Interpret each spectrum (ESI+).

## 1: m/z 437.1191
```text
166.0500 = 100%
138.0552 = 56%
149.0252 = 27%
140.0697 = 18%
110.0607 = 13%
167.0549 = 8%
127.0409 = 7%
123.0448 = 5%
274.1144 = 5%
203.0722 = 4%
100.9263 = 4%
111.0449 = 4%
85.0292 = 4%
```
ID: Ranked ion formulas (unconfirmed): C19H21N2O10+ (score 0.58, explains 96%). If right, neutral C19H20N2O10, [M+H]+. If C19H21N2O10+: main product ions: 166.0500 C8H8NO3+, 140.0697 C7H10NO2+, 138.0552 C7H8NO2+, 123.0448 C7H7O2+, 111.0449 C6H7O2+, 110.0607 C6H8NO+, 85.0292 C4H5O2+. RT 1.3 min.

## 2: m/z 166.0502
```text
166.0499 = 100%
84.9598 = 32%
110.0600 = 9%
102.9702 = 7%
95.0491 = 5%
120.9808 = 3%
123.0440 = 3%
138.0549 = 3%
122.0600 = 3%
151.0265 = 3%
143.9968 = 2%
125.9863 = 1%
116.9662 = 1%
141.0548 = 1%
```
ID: Composition C8H8NO3+; not identified further. Possibly formed in the source. RT 1.3 min.

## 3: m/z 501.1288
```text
189.0329 = 100%
143.0275 = 35% [C5H7N2OS+]
104.0165 = 23% [C3H6NOS+]
140.0683 = 20%
138.0551 = 20% [C7H8NO2+]
261.0535 = 17%
166.0502 = 14% [C8H8NO3+]
76.0218 = 13% [C2H6NS+]
162.0222 = 12% [C5H8NO3S+]
177.0328 = 10%
171.0249 = 10% [C2H7N2O7+]
179.0486 = 10%
86.0060 = 9% [C3H4NS+]
207.0441 = 8%
190.0364 = 7%
76.0402 = 6% [C2H6NO2+]
269.0628 = 6%
110.0610 = 5% [C6H8NO+]
130.0515 = 5%
233.0628 = 5%
116.0178 = 5%
170.0290 = 4%
```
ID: Ion formula probably C19H25N4O10S+. RT 1.3 min.

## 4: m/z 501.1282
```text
189.0329 = 100%
143.0276 = 37% [C5H7N2OS+]
138.0550 = 26% [C7H8NO2+]
104.0166 = 21% [C3H6NOS+]
140.0684 = 17% [C5H8N4O+•]
261.0538 = 17%
76.0219 = 16% [C2H6NS+]
166.0523 = 15%
171.0228 = 13%
162.0238 = 11% [C8H6N2S+•]
179.0511 = 10%
86.0070 = 9%
269.0636 = 9% [C16H13O2S+]
177.0352 = 8%
207.0464 = 8%
76.0402 = 8% [C2H6NO2+]
190.0378 = 6%
116.0177 = 6%
130.0510 = 5%
233.0610 = 5%
110.0607 = 5% [C6H8NO+]
426.1025 = 3%
```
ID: Ion formula probably C19H25N4O10S+. RT 1.2 min.

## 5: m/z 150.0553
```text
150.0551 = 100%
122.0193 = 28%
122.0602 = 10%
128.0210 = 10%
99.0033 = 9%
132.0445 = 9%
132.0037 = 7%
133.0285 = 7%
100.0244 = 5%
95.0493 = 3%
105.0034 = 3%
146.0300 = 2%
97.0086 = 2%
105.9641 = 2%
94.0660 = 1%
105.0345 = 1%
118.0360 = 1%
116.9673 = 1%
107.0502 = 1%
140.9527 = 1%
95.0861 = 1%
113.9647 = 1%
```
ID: Ion C8H8NO2+, likely [M+H]+ of C8H7NO2; structure open. RT 1.2 min.

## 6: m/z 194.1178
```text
194.1177 = 100% [precursor]
178.0500 = 54%
135.0441 = 50% [C8H7O2+ loss of C3H9N]
150.0551 = 37% [C8H8NO2+ loss of C3H8]
140.0707 = 11% [C7H10NO2+ loss of C4H6]
166.0500 = 8%
139.0629 = 6% [C7H9NO2+•]
122.0601 = 5% [C7H8NO+ loss of C4H8O]
136.0477 = 5%
123.0442 = 5% [C7H7O2+ loss of C4H9N]
107.0492 = 4% [C7H7O+ loss of C4H9NO]
134.0237 = 3%
95.0492 = 3% [C6H7O+ loss of C5H9NO]
172.9523 = 2%
113.9637 = 2%
170.9730 = 2%
138.0550 = 2%
137.0473 = 2%
93.0701 = 2%
110.0600 = 2%
172.9772 = 1%
106.0289 = 1%
```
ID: Composition C11H16NO2+; not identified further. RT 1.4 min.

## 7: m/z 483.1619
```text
138.0550 = 100% [C7H8NO2+]
258.0756 = 75% [C14H12NO4+]
196.0613 = 54% [C9H10NO4+]
238.0754 = 34%
290.1064 = 31% [C18H14N2O2+•]
230.0845 = 30% [C16H10N2+•]
152.0727 = 27%
224.0590 = 22% [C13H8N2O2+•]
359.0952 = 22% [C15H19O10+]
166.0518 = 22% [C11H6N2+•]
75.0449 = 21% [C3H7O2+]
140.0695 = 20%
203.0735 = 19% [C15H9N+•]
299.0662 = 14%
110.0609 = 11% [C6H8NO+]
405.0971 = 11%
271.0746 = 10% [C19H11O2+]
275.1045 = 9%
286.0721 = 9% [C15H12NO5+]
313.0840 = 9%
327.0629 = 8%
387.0860 = 8%
```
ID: Ion formula probably C21H27N2O11+. RT 1.2 min.

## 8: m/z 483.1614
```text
138.0550 = 100% [C7H8NO2+]
258.0753 = 52% [C14H12NO4+]
196.0603 = 44% [C9H10NO4+]
140.0701 = 38% [C7H10NO2+]
230.0846 = 30% [C16H10N2+•]
238.0741 = 24% [C14H10N2O2+•]
203.0733 = 23% [C15H9N+•]
102.0922 = 22% [C5H12NO+]
290.1038 = 18% [C15H16NO5+]
152.0714 = 16% [C8H10NO2+]
299.0693 = 13%
248.0548 = 12% [C12H10NO5+]
166.0515 = 11%
75.0449 = 11% [C3H7O2+]
359.0917 = 11%
240.0894 = 10% [C14H12N2O2+•]
110.0608 = 9% [C6H8NO+]
271.0735 = 9%
327.0651 = 9%
224.0578 = 9%
184.1715 = 8%
313.0886 = 8% [C9H17N2O10+]
```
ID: Ion formula probably C21H27N2O11+. RT 1.3 min.

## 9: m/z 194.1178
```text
194.1176 = 100% [precursor]
178.0499 = 58%
135.0441 = 54% [C8H7O2+ loss of C3H9N]
150.0551 = 42% [C8H8NO2+ loss of C3H8]
166.0500 = 10%
140.0706 = 9% [C7H10NO2+ loss of C4H6]
136.0476 = 5%
139.0629 = 5%
122.0601 = 4% [C7H8NO+ loss of C4H8O]
107.0491 = 4% [C7H7O+ loss of C4H9NO]
123.0441 = 3% [C7H7O2+ loss of C4H9N]
134.0236 = 3%
95.0493 = 3% [C6H7O+ loss of C5H9NO]
113.9637 = 3%
170.9730 = 3%
172.9525 = 3%
138.0550 = 2%
137.0471 = 2%
110.0600 = 2%
149.9614 = 2%
181.0368 = 1%
172.9775 = 1%
```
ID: Composition C11H16NO2+; not identified further. RT 1.3 min.

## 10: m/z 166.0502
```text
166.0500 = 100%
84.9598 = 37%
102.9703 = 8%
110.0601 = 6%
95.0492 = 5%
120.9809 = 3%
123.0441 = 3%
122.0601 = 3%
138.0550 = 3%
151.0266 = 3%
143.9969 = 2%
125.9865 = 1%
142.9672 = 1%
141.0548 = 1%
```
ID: Likely calcium adduct ion: CaC2H12N3O3+. RT 1.4 min.

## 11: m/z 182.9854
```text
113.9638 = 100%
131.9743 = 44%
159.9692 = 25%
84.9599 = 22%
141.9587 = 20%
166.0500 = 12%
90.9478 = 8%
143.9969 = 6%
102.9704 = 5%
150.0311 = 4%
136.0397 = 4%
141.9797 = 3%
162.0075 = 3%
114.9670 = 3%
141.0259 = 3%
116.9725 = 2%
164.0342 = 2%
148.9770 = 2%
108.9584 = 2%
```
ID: Likely inorganic or metal-containing ion. RT 1.3 min.

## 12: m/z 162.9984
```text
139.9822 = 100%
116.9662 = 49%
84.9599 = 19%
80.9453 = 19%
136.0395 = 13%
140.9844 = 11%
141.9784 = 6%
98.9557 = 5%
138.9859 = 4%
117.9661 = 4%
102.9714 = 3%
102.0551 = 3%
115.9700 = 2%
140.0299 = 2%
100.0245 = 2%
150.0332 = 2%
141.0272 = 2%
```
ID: Likely inorganic or metal-containing ion. RT 1.3 min.

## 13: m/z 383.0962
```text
383.0954 = 100% [precursor]
185.0421 = 94% [C6H10NaO5+]
323.0871 = 87%
221.0422 = 38% [C9H10NaO5+]
140.0705 = 21%
338.0923 = 18%
324.0937 = 9%
138.0563 = 7%
186.0468 = 7%
136.0630 = 6%
180.9847 = 6%
306.0621 = 6%
339.0981 = 5%
207.0311 = 5%
127.1302 = 4%
222.9982 = 4%
139.0641 = 4%
```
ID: Ion C15H20NaO10+, likely [M+Na]+ of C15H20O10; structure open. RT 1.2 min.
Chance of each structure for C15H20O10 [M+Na]+: Benzoic acid + 1O, 2MeO, O-Hex, COc1cc(C(=O)OC2OC(CO)C(O)C(O)C2O)cc(OC)c1O, p=7% | Glucosyringic acid, COc1cc(C(=O)O)cc(OC)c1OC1OC(CO)C(O)C(O)C1O, p=5% | none of these, p=88%

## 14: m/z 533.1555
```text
196.0428 = 100% [C9H10NO2S+]
177.0330 = 94%
210.0222 = 41% [C9H8NO3S+]
198.0221 = 35% [C8H8NO3S+]
299.0691 = 34% [C12H15N2O5S+]
251.0482 = 33%
130.0500 = 22% [C5H8NO3+]
354.0757 = 16% [C14H16N3O6S+]
179.0488 = 16%
337.0483 = 15% [C14H13N2O6S+]
170.0272 = 13% [C7H8NO2S+]
166.0500 = 13% [C8H8NO3+]
197.0459 = 12%
138.0551 = 12% [C7H8NO2+]
233.0589 = 12%
533.1541 = 11% [precursor]
372.0857 = 11% [C14H18N3O7S+]
231.0437 = 11%
288.0642 = 10%
426.0960 = 10% [C17H20N3O8S+]
252.0358 = 9% [C7H10NO9+]
131.0453 = 9% [C4H7N2O3+]
```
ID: Ion C20H29N4O11S+, likely [M+H]+ of C20H28N4O11S; structure open. Class: Carboxylic acids and derivatives. RT 1.3 min.

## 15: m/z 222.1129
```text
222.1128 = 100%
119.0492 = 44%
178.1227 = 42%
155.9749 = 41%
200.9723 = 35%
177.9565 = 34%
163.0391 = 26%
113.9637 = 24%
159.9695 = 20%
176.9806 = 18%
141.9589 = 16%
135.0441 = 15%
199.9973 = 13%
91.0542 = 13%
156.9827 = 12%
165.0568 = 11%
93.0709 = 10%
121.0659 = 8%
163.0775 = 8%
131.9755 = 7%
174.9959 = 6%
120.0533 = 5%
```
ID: Composition C12H16NO3+; not identified further. RT 1.3 min.

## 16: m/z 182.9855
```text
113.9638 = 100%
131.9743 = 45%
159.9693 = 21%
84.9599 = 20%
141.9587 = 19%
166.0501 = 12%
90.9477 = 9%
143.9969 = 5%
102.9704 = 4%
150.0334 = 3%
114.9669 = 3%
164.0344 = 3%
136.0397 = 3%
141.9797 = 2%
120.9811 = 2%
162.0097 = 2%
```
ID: Likely inorganic or metal-containing ion. RT 1.2 min.

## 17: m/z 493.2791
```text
493.2819 = 100% [precursor]
265.0901 = 23% [C20H11N+•]
124.0883 = 21%
251.0721 = 13%
155.1187 = 12% [C8H15N2O+]
464.2608 = 8%
465.2659 = 5%
348.1312 = 5%
98.0974 = 5% [C6H12N+]
229.2049 = 5%
129.0791 = 4%
```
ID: Ion formula probably C28H37N4O4+. RT 1.3 min.
Chance of each structure for C28H36N4O4 [M+H]+: O=C1C2c3cc(ccc3OC2c2ccc(O)cc2)C2CC(O)=NCCCN1CCCCNCCCN2, p=35% | O=C1CC2NCCCNCCCCN(CCCN1)C(=O)C=Cc1ccc(O)c(c1)Oc1ccc2cc1, p=6% | O=C1CC2NCCCNCCCCN(CCCN1)C(=O)C1c3c(cccc32)OC1c1ccc(O)cc1, p=5% | none of these, p=54%

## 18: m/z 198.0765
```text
140.0706 = 100% [C7H10NO2+ loss of C2H2O2]
140.0470 = 53% [C7H8O3+•]
128.9508 = 33%
146.9614 = 24%
123.0441 = 19% [C7H7O2+ loss of C2H5NO2]
198.0763 = 15% [precursor]
125.0025 = 13%
158.9614 = 13%
155.0725 = 12%
95.0492 = 11% [C6H7O+]
135.9454 = 11%
141.0742 = 11%
174.9876 = 10%
100.0757 = 10% [C5H10NO+ loss of C4H2O3]
176.9835 = 9%
179.0559 = 7%
158.0031 = 7%
153.9558 = 7%
88.9686 = 7%
122.0600 = 6% [C7H8NO+ loss of C2H4O3]
106.9919 = 6%
176.0134 = 5%
```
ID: Ion C9H12NO4+, likely [M+H]+ of C9H11NO4; structure open. This scan alone may not settle the call. RT 1.3 min.
Chance of each structure for C9H11NO4 [M+H]+: 2-hydroxy-N-(2-hydroxy-4-methoxyphenyl)acetamide, COc1ccc(NC(=O)CO)c(O)c1, p=15% | none of these, p=85%

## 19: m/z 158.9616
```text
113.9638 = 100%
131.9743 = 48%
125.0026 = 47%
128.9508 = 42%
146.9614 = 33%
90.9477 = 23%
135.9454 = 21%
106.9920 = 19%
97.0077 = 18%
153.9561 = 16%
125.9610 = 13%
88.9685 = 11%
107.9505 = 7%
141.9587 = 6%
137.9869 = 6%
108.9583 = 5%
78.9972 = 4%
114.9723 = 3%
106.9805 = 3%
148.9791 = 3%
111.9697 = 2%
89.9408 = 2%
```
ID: Likely inorganic or metal-containing ion. RT 1.3 min.

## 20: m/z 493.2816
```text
493.2810 = 100% [precursor]
265.0858 = 40% [C17H13O3+]
155.1200 = 24%
251.0749 = 17%
124.0884 = 17%
464.2606 = 9%
98.0971 = 9% [C6H12N+]
266.0920 = 7%
84.0814 = 7% [C5H10N+]
229.2042 = 6%
169.1355 = 5%
322.1522 = 4%
214.1932 = 4%
195.1793 = 4%
112.1130 = 4% [C7H14N+]
```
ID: Ion formula probably C28H37N4O4+. RT 1.3 min.
Chance of each structure for C28H36N4O4 [M+H]+: O=C1C2c3cc(ccc3OC2c2ccc(O)cc2)C2CC(O)=NCCCN1CCCCNCCCN2, p=35% | O=C1CC2NCCCNCCCCN(CCCN1)C(=O)C=Cc1ccc(O)c(c1)Oc1ccc2cc1, p=6% | O=C1CC2NCCCNCCCCN(CCCN1)C(=O)C1c3c(cccc32)OC1c1ccc(O)cc1, p=5% | none of these, p=54%

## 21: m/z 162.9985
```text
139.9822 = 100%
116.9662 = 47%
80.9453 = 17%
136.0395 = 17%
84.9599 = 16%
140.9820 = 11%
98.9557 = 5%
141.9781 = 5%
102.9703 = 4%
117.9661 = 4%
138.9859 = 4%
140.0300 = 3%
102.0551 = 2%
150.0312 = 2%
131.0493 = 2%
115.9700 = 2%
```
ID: Likely inorganic or metal-containing ion. RT 1.2 min.

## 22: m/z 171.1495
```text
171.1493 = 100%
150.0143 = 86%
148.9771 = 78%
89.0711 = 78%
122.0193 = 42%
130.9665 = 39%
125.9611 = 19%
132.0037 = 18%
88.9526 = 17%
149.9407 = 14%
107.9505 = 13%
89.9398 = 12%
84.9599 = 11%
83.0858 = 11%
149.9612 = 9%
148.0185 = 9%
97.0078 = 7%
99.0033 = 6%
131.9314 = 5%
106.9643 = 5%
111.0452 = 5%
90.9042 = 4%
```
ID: Ion formula probably C9H19N2O+. This scan alone may not settle the call. Much of the strong signal is not assigned to this ion. RT 1.3 min.

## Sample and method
Organism or sample type: Zea mays
MS platform: Q-Exactive
Preparation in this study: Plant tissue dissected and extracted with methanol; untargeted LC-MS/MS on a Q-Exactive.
Sample: treatment: untreated control; material: corn plant tissue; extract: methanol
Title: Corn-Bacillus Interaction V
Repository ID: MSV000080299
